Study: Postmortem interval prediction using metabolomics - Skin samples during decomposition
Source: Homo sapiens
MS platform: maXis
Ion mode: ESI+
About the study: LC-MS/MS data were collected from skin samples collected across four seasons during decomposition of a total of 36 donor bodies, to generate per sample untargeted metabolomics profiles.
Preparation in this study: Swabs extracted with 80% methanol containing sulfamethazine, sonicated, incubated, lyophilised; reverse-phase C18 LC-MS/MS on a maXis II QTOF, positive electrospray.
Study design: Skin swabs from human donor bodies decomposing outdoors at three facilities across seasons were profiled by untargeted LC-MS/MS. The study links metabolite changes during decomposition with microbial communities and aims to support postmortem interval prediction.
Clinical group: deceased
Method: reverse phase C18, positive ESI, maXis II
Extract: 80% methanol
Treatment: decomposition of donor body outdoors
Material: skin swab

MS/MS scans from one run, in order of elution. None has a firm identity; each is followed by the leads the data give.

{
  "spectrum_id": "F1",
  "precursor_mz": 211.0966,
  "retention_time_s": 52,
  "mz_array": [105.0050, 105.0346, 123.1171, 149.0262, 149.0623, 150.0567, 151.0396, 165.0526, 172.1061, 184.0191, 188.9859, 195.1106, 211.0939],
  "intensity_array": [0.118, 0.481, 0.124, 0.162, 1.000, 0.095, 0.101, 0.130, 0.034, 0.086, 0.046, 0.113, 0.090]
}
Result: The ion is C11H15O4+. A better scan would help confirm this. Some main peaks are unassigned, so the spectrum may be mixed.

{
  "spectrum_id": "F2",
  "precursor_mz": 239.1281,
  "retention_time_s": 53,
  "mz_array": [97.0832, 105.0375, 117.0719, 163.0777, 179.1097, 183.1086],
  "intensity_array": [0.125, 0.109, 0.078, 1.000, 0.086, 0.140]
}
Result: The ion is C13H19O4+. A better scan would help confirm this. Some main peaks are unassigned, so the spectrum may be mixed.

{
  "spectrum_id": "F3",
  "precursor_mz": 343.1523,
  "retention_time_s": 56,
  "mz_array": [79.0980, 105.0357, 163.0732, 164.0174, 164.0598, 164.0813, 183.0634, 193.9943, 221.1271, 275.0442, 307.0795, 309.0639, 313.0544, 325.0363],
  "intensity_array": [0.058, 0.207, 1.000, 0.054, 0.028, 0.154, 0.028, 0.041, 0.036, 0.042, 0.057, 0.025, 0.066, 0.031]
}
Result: The ion is C20H23O5+. A better scan would help confirm this. Some main peaks are unassigned, so the spectrum may be mixed.

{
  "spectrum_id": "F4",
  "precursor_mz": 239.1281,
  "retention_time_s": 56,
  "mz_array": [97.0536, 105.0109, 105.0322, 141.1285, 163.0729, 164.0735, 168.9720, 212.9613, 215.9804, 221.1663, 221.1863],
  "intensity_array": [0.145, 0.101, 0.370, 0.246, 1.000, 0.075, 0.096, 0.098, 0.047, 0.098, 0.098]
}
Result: The ion is C13H19O4+. A better scan would help confirm this. Some main peaks are unassigned, so the spectrum may be mixed.

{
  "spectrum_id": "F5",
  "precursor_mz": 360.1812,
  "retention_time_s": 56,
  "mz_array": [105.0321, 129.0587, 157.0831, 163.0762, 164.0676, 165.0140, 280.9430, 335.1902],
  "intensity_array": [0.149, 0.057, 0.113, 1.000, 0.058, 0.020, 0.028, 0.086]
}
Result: [M+NH4]+ of C20H22O5; best candidate, uncertain: Di(propylene glycol) dibenzoate, CC(COCC(C)OC(=O)c1ccccc1)OC(=O)c1ccccc1. (p = 0.59).
Peak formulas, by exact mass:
  105.0321 C7H5O+
  163.0762 C10H11O2+
Candidates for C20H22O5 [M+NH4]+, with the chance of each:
  Di(propylene glycol) dibenzoate, CC(COCC(C)OC(=O)c1ccccc1)OC(=O)c1ccccc1 (59%)
  2-(2-benzoyloxypropoxy)propyl benzoate, CC(COC(=O)c1ccccc1)OCC(C)OC(=O)c1ccccc1 (12%)
  2-(1-benzoyloxypropan-2-yloxy)propyl benzoate, CC(COC(=O)c1ccccc1)OC(C)COC(=O)c1ccccc1 (6%)
  3-(3-benzoyloxypropoxy)propyl benzoate, O=C(OCCCOCCCOC(=O)c1ccccc1)c1ccccc1 (4%)
  something else (19%)

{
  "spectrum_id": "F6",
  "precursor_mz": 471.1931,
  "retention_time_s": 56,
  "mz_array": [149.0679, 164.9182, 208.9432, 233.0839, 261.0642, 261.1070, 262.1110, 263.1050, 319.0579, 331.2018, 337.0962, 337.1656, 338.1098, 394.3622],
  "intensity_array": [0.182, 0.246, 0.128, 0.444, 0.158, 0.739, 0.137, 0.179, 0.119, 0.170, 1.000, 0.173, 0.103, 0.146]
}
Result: Best ion formula, uncertain: C24H32NaO8+. A better scan would help confirm this. Some main peaks are unassigned, so the spectrum may be mixed.

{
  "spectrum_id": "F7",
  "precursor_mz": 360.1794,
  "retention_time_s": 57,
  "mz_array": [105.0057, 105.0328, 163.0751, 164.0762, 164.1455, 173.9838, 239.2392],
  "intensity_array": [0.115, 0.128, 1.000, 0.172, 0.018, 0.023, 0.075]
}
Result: [M+NH4]+ of C20H22O5; best candidate, uncertain: Di(propylene glycol) dibenzoate, CC(COCC(C)OC(=O)c1ccccc1)OC(=O)c1ccccc1. (p = 0.62).
Peak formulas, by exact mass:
  105.0328 C7H5O+
  163.0751 C10H11O2+
Candidates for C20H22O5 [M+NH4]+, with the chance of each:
  Di(propylene glycol) dibenzoate, CC(COCC(C)OC(=O)c1ccccc1)OC(=O)c1ccccc1 (62%)
  2-(2-benzoyloxypropoxy)propyl benzoate, CC(COC(=O)c1ccccc1)OCC(C)OC(=O)c1ccccc1 (14%)
  2-(1-benzoyloxypropan-2-yloxy)propyl benzoate, CC(COC(=O)c1ccccc1)OC(C)COC(=O)c1ccccc1 (6%)
  3-(3-benzoyloxypropoxy)propyl benzoate, O=C(OCCCOCCCOC(=O)c1ccccc1)c1ccccc1 (4%)
  something else (14%)

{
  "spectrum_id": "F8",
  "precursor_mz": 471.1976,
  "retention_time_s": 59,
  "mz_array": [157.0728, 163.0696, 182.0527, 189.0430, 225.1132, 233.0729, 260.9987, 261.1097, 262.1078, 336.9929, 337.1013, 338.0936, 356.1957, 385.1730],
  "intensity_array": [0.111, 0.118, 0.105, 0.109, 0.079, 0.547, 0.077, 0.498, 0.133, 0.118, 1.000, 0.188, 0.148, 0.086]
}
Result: Ion C24H32NaO8+, likely [M+Na]+ of C24H32O8; structure open. A better scan would help confirm this. (p = 0.77).
Peak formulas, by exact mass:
  225.1132 C12H17O4+
  260.9987 C10H6NaO7+
  337.1013 C18H18NaO5+

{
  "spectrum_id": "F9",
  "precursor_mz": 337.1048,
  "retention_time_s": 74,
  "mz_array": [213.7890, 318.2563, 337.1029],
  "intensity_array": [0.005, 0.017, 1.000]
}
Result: The ion is C18H18NaO5+. Another ion of the same compound would help confirm this.

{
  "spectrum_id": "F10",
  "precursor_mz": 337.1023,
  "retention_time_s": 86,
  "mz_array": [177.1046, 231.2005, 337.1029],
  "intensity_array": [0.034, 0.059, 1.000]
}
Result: Best ion formula, uncertain: C18H18NaO5+. Another ion of the same compound would help confirm this.

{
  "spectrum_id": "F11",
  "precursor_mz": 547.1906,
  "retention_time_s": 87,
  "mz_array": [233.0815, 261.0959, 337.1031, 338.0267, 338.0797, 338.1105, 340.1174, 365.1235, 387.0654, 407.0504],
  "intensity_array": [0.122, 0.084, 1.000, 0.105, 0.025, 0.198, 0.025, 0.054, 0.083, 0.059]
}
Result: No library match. Tentative formulas, best first: C26H31N2O11+ (score 0.10, explains 100%).

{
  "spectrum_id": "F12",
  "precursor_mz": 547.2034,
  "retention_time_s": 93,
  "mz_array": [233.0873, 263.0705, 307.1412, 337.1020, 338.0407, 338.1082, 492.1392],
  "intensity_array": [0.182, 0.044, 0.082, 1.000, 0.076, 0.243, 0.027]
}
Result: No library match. Tentative formulas, best first: C28H32N2NaO8+ (score 0.11, explains 94%).

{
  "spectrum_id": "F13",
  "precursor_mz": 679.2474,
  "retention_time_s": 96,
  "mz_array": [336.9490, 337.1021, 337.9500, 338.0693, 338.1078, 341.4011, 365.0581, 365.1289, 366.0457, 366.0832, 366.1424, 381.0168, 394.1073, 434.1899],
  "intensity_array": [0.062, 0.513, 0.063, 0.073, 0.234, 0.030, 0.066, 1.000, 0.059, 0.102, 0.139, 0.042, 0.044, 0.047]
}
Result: Best ion formula, uncertain: C35H35N8O5S+. A better scan would help confirm this. (p = 0.61).
Candidates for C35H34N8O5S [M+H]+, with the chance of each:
  [C-]#[N+]C(=Cc1cc2c(s1)-c1ccc(N(C)CCOC(=O)NCc3ccc(COc4nc(N)nc5nc[nH]c45)cc3)cc1C2(C)C)C(=O)OC (19%)
  COC(=O)C(C#N)=Cc1cc2c(s1)-c1ccc(N(C)CCOC(=O)NCc3ccc(COc4nc(N)nc5nc[nH]c45)cc3)cc1C2(C)C (6%)
  something else (75%)

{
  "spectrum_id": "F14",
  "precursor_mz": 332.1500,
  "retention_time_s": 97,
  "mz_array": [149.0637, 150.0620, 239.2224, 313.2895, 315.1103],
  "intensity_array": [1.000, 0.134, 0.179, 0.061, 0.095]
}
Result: The ion is C18H22NO5+. A better scan would help confirm this. Some main peaks are unassigned, so the spectrum may be mixed.

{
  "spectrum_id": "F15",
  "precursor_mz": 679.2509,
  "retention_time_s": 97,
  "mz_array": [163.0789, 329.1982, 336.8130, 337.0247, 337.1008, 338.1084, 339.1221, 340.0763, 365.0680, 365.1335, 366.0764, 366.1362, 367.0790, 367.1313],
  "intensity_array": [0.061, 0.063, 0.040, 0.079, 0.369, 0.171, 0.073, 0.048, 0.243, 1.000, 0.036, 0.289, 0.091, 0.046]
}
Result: Best ion formula, uncertain: C35H35N8O5S+. A better scan would help confirm this. (p = 0.62).
Peak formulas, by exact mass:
  163.0789 C7H15O2S+
Candidates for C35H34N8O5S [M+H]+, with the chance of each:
  [C-]#[N+]C(=Cc1cc2c(s1)-c1ccc(N(C)CCOC(=O)NCc3ccc(COc4nc(N)nc5nc[nH]c45)cc3)cc1C2(C)C)C(=O)OC (17%)
  COC(=O)C(C#N)=Cc1cc2c(s1)-c1ccc(N(C)CCOC(=O)NCc3ccc(COc4nc(N)nc5nc[nH]c45)cc3)cc1C2(C)C (8%)
  something else (75%)

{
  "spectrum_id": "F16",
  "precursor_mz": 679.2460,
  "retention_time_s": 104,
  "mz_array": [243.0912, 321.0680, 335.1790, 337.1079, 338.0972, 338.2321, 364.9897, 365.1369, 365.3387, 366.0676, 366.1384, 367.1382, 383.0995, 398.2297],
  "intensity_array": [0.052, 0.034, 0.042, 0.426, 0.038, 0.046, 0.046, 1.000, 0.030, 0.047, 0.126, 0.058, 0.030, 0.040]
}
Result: Best ion formula, uncertain: C35H35N8O5S+. A better scan would help confirm this. (p = 0.62).
Candidates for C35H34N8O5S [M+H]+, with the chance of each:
  [C-]#[N+]C(=Cc1cc2c(s1)-c1ccc(N(C)CCOC(=O)NCc3ccc(COc4nc(N)nc5nc[nH]c45)cc3)cc1C2(C)C)C(=O)OC (19%)
  COC(=O)C(C#N)=Cc1cc2c(s1)-c1ccc(N(C)CCOC(=O)NCc3ccc(COc4nc(N)nc5nc[nH]c45)cc3)cc1C2(C)C (6%)
  something else (75%)

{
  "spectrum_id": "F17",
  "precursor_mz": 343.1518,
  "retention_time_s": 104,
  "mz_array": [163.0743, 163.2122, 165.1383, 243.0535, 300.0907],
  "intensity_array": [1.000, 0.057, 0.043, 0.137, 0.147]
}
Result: Likely Di(propylene glycol) dibenzoate, CC(COCC(C)OC(=O)c1ccccc1)OC(=O)c1ccccc1 or a close isomer (C20H22O5, [M+H]+). A better scan would help confirm this. (p = 0.70).
Peak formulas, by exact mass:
  163.0743 C10H11O2+
Candidates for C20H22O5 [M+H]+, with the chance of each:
  Di(propylene glycol) dibenzoate, CC(COCC(C)OC(=O)c1ccccc1)OC(=O)c1ccccc1 (42%)
  2-(2-benzoyloxypropoxy)propyl benzoate, CC(COC(=O)c1ccccc1)OCC(C)OC(=O)c1ccccc1 (4%)
  3-(3-benzoyloxypropoxy)propyl benzoate, O=C(OCCCOCCCOC(=O)c1ccccc1)c1ccccc1 (4%)
  something else (50%)

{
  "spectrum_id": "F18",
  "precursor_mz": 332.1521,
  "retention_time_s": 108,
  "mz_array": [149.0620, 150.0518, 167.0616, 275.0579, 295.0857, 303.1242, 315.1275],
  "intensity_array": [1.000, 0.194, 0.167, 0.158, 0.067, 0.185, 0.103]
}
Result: Best ion formula, uncertain: C18H22NO5+. A better scan would help confirm this. Some main peaks are unassigned, so the spectrum may be mixed.

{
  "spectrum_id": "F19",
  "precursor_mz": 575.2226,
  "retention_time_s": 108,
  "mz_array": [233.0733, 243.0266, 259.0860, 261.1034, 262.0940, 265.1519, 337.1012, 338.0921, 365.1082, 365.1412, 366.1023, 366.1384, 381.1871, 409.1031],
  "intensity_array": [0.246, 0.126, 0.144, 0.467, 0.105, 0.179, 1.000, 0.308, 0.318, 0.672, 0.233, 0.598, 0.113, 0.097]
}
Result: Best ion formula, uncertain: C31H36NaO9+. A better scan would help confirm this.

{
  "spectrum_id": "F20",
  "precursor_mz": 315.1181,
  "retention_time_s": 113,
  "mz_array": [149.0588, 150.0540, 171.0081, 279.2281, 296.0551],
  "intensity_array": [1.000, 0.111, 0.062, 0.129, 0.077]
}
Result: Ion C18H19O5+, likely [M+H]+ of C18H18O5; structure open. A better scan would help confirm this. (p = 0.72).
Peak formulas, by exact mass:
  149.0588 C9H9O2+
Candidates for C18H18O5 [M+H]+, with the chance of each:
  Diethylene glycol dibenzoate, O=C(OCCOCCOC(=O)c1ccccc1)c1ccccc1 (27%)
  something else (73%)

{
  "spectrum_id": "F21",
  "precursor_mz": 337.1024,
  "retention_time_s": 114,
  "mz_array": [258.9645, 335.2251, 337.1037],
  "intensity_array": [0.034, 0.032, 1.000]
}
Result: Best ion formula, uncertain: C20H17O5+. A better scan would help confirm this.

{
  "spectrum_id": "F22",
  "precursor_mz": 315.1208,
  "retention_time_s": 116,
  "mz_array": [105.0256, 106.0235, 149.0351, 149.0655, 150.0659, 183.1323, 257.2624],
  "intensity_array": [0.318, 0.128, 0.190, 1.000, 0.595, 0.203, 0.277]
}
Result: The ion is C18H19O5+. A better scan would help confirm this. Some main peaks are unassigned, so the spectrum may be mixed.

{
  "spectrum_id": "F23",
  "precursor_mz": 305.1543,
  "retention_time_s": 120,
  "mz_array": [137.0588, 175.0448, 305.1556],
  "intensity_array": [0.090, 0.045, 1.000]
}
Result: Ion C12H26NaO7+, likely [M+Na]+ of C12H26O7; structure open. Another ion of the same compound would help confirm this. (p = 0.75)

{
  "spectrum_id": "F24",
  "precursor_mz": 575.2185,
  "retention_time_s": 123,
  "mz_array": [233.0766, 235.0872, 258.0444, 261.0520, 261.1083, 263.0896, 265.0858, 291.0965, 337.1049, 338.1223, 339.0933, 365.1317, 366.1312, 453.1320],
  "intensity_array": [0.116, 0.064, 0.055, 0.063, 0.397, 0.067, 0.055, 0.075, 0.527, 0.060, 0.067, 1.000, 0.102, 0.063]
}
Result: Ion C31H36NaO9+, likely [M+Na]+ of C31H36O9; structure open. (p = 0.75).
Peak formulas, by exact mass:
  233.0766 C11H14NaO4+
  261.1083 C13H18NaO4+
  291.0965 C17H16NaO3+

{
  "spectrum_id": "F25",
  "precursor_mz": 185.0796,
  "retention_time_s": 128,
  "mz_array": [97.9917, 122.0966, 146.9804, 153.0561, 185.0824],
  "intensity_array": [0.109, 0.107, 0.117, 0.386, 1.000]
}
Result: Likely 3,4,5-Trimethoxyphenol, COc1cc(O)cc(OC)c1OC or a close isomer (C9H12O4, [M+H]+). A better scan would help confirm this. (p = 0.73).
Peak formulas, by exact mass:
  153.0561 C8H9O3+ (loss of CH4O)
  185.0824 precursor
Candidates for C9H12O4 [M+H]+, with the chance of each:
  3,4,5-Trimethoxyphenol, COc1cc(O)cc(OC)c1OC (48%)
  2,3,5-trimethoxyphenol, COc1cc(O)c(OC)c(OC)c1 (5%)
  2,4,5-trimethoxyphenol, COc1cc(OC)c(OC)cc1O (5%)
  2,4,6-Trimethoxyphenol, COc1cc(OC)c(O)c(OC)c1 (4%)
  something else (38%)

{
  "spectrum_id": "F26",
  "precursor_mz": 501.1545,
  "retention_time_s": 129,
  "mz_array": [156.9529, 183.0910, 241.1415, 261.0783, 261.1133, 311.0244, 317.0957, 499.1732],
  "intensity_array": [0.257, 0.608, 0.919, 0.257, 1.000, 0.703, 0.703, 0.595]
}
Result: Ion C20H30NaO13+, likely [M+Na]+ of C20H30O13; structure open. Another ion of the same compound would help confirm this. (p = 0.71).
Peak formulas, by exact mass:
  261.0783 C14H13O5+
  261.1133 C15H17O4+

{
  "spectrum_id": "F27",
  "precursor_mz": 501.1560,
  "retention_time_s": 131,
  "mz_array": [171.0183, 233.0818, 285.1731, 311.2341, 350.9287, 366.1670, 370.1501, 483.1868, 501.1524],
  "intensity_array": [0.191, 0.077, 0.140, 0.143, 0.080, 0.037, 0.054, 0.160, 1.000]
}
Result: The ion is C20H30NaO13+. Another ion of the same compound would help confirm this.

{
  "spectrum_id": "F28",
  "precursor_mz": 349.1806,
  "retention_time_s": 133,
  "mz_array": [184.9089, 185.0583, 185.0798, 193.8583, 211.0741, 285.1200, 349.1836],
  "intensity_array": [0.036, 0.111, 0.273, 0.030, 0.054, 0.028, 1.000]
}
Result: [M+Na]+ of C14H30O8; best candidate, uncertain: heptaethylene glycol, OCCOCCOCCOCCOCCOCCOCCO. Another ion of the same compound would help confirm this. (p = 0.54)

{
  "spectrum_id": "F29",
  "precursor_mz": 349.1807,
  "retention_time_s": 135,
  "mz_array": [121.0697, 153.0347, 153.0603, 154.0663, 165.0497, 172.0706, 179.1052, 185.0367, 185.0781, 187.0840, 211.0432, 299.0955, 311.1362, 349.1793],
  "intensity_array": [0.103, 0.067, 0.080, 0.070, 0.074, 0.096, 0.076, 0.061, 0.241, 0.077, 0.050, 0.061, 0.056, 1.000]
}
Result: Best ion formula, uncertain: C14H30NaO8+. Another ion of the same compound would help confirm this.
